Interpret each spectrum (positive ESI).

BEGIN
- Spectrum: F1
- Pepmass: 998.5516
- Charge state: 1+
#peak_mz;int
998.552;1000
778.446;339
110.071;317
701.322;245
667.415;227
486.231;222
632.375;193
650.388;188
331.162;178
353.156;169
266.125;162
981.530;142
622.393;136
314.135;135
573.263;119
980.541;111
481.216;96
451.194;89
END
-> Mass differences fit H2O to 980.541. Fragments with one fitting formula: 110.071 C5H8N3+. RT = 5.3 min

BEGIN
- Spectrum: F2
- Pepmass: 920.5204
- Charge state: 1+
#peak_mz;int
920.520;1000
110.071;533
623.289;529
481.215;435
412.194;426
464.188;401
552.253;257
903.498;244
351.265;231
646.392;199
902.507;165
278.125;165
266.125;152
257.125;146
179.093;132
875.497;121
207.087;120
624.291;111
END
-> Tentative composition C42H70N11O12+. (p = 0.54). RT = 5.4 min.
Ranked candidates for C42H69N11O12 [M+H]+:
- CC(C)CCCCCCCCCC(=O)NC(C(=O)NCC(=O)NC(C)C(=O)NC1COCC(=O)C(CCC(N)=O)NC(=O)C(CCC(N)=O)NC(=O)C(Cc2ncc[nH]2)NC1=O)C(C)O 0.19
- none of these 0.81
Assigned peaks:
- 920.520: C42H70N11O12+ precursor
- 902.507: C42H68N11O11+ loss of H2O
- 875.497: C41H67N10O11+ loss of CH3NO
- 623.289: C25H39N10O9+
- 351.265: C20H35N2O3+
- 257.125: C10H17N4O4+
- 179.093: C8H11N4O+
- 110.071: C5H8N3+

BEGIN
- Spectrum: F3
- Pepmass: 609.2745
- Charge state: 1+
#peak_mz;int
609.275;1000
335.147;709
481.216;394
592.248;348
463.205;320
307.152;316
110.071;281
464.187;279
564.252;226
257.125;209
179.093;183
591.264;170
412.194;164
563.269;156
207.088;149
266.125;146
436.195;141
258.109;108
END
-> Mass differences fit NH3 to 592.248, H2O to 591.264, CH3NO to 564.252, CH2O2 to 563.269. Fragments with one fitting formula: 110.071 C5H8N3+. Tentative formulas, best first: C30H35F2N8O4+, score 0.37; C27H36F3N8O5+, score 0.37; C32H41N4O6S+, score 0.21. RT = 5.4 min

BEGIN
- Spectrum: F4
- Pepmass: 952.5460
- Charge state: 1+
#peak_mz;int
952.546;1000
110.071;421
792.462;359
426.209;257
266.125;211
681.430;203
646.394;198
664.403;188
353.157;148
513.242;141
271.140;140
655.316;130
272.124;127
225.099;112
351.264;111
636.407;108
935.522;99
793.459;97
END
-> Mass differences fit NH3 to 935.522. Fragments with one fitting formula: 110.071 C5H8N3+. RT = 5.4 min

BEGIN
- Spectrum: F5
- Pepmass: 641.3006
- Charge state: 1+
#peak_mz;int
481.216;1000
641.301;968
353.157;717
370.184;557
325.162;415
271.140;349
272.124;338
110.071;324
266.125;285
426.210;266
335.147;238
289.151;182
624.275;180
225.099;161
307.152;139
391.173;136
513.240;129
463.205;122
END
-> Mass differences fit NH3 to 624.275. Fragments with one fitting formula: 110.071 C5H8N3+. Tentative formulas, best first: C33H45N4O7S+, score 0.40. RT = 5.4 min

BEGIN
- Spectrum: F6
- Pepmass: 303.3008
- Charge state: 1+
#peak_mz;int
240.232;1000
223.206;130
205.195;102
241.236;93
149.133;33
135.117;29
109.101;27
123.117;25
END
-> Tentative composition C17H39N2O2+. (p = 0.50). RT = 5.6 min.
Assigned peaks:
- 240.232: C15H30NO+ loss of C2H9NO

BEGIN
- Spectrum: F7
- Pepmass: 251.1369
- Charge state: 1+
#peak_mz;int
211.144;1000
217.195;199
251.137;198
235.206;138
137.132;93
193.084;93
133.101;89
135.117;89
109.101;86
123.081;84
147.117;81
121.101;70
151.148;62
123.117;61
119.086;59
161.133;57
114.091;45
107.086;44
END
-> Fragments with one fitting formula: 123.117 C9H15+, 123.081 C8H11O+, 121.101 C9H13+, 109.101 C8H13+. RT = 6.0 min

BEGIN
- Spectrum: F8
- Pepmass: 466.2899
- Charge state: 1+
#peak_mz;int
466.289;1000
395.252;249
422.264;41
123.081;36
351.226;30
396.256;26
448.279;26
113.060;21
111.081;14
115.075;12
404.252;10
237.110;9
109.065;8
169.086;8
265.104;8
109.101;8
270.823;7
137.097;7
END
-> C22H41N3NaO6+; most likely C22H41N3O6 as [M+Na]+. No structure assigned. Likely class: Carboxylic acids and derivatives. This ion alone may not settle the call. (p = 0.88). RT = 6.7 min.
Assigned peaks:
- 466.289: C22H41N3NaO6+ precursor
- 448.279: C22H39N3NaO5+ loss of H2O
- 404.252: C20H35N3NaO4+ loss of C2H6O2
- 395.252: C19H36N2NaO5+ loss of C3H5NO
- 351.226: C17H32N2NaO4+ loss of C5H9NO2
- 123.081: C8H11O+
- 115.075: C6H11O2+
- 113.060: C6H9O2+
- 111.081: C7H11O+

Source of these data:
Source: Bacillus sp. BC15
Mass spectrometer: Q Exactive
Preparation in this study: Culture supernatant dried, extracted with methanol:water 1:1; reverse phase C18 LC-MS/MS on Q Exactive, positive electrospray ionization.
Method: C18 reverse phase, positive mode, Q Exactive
Strain: Bacillus sp. BC15
Medium: R2A
Extract: methanol-water (1:1)
Material: culture supernatant
Study: Populus trees 153 microbial isolates
